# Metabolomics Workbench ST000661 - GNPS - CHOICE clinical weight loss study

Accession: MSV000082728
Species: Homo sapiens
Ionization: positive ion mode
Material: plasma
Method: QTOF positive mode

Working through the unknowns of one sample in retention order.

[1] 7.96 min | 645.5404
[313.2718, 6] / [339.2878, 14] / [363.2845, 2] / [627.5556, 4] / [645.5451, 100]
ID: Best ion formula, uncertain: C39H74NaO5+. Confidence 0.54.
Peak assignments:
  m/z 339.2878 C19H40NaO3+
  m/z 645.5451 precursor

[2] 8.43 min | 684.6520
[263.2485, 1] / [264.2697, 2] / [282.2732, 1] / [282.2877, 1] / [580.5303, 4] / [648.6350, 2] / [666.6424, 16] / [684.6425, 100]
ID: Mass differences fit H2O to 666.6424. Ranked ion formulas (unconfirmed): C42H86NO5+ (45% of fragment height). If right, neutral C42H85NO5, [M+H]+. If C42H86NO5+: fragments: 666.6424 C42H84NO4+, 264.2697 C18H34N+.

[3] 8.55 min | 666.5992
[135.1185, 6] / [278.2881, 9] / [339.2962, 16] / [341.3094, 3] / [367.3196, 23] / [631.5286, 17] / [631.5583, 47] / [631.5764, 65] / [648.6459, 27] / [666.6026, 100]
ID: Best ion formula, uncertain: C41H80NO5+. A better scan would help confirm this.

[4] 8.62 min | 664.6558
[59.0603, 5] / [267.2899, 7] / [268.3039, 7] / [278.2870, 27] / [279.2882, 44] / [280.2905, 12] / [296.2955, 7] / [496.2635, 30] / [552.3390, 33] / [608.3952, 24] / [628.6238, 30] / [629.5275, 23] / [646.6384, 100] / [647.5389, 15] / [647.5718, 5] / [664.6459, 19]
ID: Best ion formula, uncertain: C43H86NO3+. A better scan would help confirm this.

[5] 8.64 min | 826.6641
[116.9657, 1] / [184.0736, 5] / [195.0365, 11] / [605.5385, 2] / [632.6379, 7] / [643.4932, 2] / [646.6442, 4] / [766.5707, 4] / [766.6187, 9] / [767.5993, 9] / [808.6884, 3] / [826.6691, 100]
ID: The ion is C46H94NNaO7P+. Likely class: Glycerophospholipids. Another ion of the same compound would help confirm this. Confidence 0.93.

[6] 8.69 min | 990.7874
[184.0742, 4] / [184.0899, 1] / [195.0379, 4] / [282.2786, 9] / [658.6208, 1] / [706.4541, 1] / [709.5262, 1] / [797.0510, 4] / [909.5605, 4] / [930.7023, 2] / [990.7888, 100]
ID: C59H109NO8P+; most likely C59H108NO8P as [M+H]+. No structure assigned. Confidence 0.72.
Peak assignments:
  m/z 184.0742 C5H15NO4P+
  m/z 282.2786 C18H36NO+
  m/z 706.4541 C40H67O8P+•
  m/z 990.7888 precursor

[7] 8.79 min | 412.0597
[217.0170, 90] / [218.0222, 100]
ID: Ranked ion formulas (unconfirmed): C19H14N3O6S+ (89% of fragment height).

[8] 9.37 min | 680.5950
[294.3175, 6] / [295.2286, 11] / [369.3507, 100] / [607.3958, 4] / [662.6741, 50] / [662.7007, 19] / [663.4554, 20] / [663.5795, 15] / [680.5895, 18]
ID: Best ion formula, uncertain: C45H78NO3+. Another ion of the same compound would help confirm this. Confidence 0.59.
Peak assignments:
  m/z 295.2286 C18H31O3+
  m/z 369.3507 C27H45+
